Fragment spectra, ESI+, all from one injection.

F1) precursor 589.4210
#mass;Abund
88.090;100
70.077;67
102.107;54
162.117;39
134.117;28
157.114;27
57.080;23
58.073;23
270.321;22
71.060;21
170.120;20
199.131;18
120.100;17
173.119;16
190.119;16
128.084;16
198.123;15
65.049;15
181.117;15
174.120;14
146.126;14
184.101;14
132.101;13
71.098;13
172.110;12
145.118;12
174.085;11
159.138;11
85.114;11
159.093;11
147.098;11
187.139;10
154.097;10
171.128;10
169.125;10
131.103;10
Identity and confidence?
Low-mass fragments fit 174.085 C6H12N3O3+, 134.117 C6H16NO2+, 71.060 C3H7N2+. Retention time: 2.5 min.

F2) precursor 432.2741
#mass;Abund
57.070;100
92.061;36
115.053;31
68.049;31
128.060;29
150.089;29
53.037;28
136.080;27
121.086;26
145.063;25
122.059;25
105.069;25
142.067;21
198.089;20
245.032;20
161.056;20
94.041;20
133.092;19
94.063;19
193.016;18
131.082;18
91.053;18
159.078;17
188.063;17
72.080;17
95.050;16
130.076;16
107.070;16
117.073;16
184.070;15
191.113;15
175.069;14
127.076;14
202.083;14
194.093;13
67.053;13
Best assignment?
Candidate ion formulas, none certain: C22H42NO5S+ (91% of fragment height). Low-mass fragments fit 127.076 C7H11O2+, 95.050 C6H7O+, 72.080 C4H10N+, 57.070 C4H9+. Retention time: 2.6 min.

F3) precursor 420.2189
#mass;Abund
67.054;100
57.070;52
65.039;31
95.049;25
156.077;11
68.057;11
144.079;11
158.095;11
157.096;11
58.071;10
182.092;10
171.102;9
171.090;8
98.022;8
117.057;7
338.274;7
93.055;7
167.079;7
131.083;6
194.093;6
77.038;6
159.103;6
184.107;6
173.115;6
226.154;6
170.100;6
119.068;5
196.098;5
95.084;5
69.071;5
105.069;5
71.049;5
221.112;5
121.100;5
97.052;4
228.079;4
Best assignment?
Candidate ion formulas, none certain: C19H34NO9+ (80% of fragment height). Low-mass fragments fit 65.039 C5H5+, 57.070 C4H9+. Retention time: 2.6 min.

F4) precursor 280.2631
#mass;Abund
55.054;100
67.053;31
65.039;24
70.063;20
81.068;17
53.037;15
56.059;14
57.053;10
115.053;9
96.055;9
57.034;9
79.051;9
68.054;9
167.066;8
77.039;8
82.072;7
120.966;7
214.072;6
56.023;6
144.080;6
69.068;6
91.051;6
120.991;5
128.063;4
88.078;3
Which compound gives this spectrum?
Ion formula probably C18H34NO+. This scan alone may not settle the call. Estimated probability 0.82. Retention time: 2.8 min.
Peak formulas, by exact mass: 55.054: C4H7+ | 57.034: C3H5O+ | 65.039: C5H5+ | 67.053: C5H7+ | 69.068: C5H9+ | 77.039: C6H5+

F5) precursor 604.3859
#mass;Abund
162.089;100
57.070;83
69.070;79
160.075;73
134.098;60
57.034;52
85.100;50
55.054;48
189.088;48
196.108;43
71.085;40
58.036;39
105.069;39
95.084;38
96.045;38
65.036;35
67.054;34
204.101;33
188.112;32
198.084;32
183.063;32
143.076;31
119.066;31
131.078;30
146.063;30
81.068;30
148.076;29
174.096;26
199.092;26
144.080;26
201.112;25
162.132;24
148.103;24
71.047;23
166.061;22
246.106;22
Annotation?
Low-mass fragments fit 144.080 C10H10N+, 85.100 C6H13+, 71.085 C5H11+, 69.070 C5H9+, 57.070 C4H9+, 57.034 C3H5O+, 55.054 C4H7+. Retention time: 2.9 min.

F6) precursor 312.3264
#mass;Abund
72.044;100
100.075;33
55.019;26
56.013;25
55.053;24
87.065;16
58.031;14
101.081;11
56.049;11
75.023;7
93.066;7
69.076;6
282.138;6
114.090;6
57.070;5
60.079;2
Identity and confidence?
Ion C20H42NO+, likely [M+H]+ of C20H41NO; structure open. Estimated probability 0.89. Retention time: 3.4 min.
Peak formulas, by exact mass: 55.019: C3H3O+ | 55.053: C4H7+ | 56.049: C3H6N+ | 57.070: C4H9+ | 72.044: C3H6NO+ | 100.075: C5H10NO+ | 114.090: C6H12NO+

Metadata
Sample origin: Antarctic bacteria
MS platform: Agilent QTOF
Study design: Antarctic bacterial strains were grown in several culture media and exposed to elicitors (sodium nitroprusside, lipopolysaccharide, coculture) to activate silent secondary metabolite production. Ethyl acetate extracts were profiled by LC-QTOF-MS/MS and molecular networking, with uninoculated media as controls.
Medium: ES
Treatment: lipopolysaccharide (LPS)
Data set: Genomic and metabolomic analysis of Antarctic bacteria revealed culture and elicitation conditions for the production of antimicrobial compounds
